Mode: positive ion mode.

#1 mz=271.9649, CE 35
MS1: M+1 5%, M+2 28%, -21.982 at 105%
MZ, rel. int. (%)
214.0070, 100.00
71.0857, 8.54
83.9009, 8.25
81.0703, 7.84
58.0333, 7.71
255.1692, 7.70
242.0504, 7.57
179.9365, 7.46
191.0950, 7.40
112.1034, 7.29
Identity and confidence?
Small ions: 71.0857 C5H11+. tR 0.7 min.

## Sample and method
Organism: Vibrio cholerae
Acquired on: Thermo Fusion Orbitrap
Study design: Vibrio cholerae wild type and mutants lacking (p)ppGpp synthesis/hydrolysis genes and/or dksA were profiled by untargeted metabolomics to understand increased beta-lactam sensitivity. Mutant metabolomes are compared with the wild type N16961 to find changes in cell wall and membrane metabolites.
Sample: method: rp pos; strain: N16961 background; material: bacterial cells; sample source: Bacterial origin; factor: mutanat
Title: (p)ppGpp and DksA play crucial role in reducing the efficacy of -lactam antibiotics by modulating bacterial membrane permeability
